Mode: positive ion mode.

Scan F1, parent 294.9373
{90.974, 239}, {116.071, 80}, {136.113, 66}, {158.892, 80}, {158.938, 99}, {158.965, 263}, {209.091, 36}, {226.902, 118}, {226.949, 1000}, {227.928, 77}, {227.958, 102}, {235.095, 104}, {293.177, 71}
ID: Reads as salt cluster ion (C4H4O8Na5+). RT = 9.9 min

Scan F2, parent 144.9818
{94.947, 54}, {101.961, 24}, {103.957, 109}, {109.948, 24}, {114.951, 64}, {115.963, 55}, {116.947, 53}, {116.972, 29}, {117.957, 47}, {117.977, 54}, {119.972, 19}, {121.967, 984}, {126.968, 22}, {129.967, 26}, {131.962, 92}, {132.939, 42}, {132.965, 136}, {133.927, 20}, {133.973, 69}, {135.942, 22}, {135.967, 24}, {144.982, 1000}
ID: Reads as inorganic or metal-containing ion. RT = 9.9 min

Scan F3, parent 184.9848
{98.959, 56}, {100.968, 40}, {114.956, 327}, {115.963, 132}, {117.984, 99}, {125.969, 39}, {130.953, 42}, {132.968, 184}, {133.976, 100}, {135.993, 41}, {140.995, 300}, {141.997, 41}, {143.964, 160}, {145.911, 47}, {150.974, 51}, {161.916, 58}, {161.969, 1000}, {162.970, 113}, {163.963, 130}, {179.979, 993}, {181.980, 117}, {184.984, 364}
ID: Reads as inorganic or metal-containing ion. RT = 9.9 min

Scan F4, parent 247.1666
{124.037, 166}, {124.088, 1000} "C6H10N3+ (loss of C6H9N3)", {125.829, 37}, {147.046, 127}, {148.091, 95}, {159.013, 90}, {165.113, 241} "C8H13N4+ (loss of C4H6N2)", {181.972, 110}, {189.068, 105}, {189.115, 98} "C10H13N4+ (loss of C2H6N2)", {189.133, 129}, {194.870, 90}, {197.976, 112}, {198.973, 112}, {200.961, 146}, {202.936, 98}, {206.147, 129}, {226.893, 90}, {230.138, 124} "C12H16N5+ (loss of NH3)", {235.900, 185}, {237.999, 66}, {247.166, 990} "C12H19N6+ (precursor)"
ID: Best ion formula, uncertain: C12H19N6+. This scan alone may not settle the call. RT = 9.9 min

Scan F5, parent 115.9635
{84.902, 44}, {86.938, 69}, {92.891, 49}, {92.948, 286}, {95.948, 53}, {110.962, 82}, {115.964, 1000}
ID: Reads as inorganic or metal-containing ion. RT = 9.9 min

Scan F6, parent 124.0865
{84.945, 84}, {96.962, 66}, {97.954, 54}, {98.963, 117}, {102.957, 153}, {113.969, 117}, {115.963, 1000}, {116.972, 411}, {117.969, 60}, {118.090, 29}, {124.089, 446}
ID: Best ion formula, uncertain: C6H10N3+. Much of the strong signal is not assigned to this ion. RT = 9.9 min

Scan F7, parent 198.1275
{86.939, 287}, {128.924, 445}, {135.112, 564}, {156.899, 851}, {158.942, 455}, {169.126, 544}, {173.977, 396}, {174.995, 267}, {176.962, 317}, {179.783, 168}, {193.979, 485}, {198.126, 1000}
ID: Best ion formula, uncertain: C14H16N+. This scan alone may not settle the call. RT = 10.0 min

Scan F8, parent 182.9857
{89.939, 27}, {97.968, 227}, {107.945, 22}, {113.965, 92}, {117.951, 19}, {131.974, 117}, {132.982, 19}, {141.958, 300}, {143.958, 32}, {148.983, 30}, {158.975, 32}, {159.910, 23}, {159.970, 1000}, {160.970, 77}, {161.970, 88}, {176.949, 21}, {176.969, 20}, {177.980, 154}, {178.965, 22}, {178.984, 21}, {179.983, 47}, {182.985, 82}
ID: Reads as inorganic or metal-containing ion. RT = 10.0 min

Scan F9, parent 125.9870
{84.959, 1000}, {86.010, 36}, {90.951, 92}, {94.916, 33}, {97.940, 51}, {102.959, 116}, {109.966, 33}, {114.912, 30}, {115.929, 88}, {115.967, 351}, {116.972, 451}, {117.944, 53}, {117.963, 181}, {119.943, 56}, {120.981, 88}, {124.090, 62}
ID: Reads as inorganic or metal-containing ion. RT = 10.0 min

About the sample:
Organism: Staphylococcus pasteuri
Mass spectrometer: maXis
Preparation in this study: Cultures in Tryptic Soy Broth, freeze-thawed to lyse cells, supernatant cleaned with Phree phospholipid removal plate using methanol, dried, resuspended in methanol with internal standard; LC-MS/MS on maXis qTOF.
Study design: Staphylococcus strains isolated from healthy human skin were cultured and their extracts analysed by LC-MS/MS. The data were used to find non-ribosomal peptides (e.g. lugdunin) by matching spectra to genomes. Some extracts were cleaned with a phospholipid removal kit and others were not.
Extract: methanol
Setting: healthy human skin isolate
Medium: Tryptic Soy Broth
Material: bacterial culture supernatant extract
Dataset: Staphylococcus healthy skin isolates
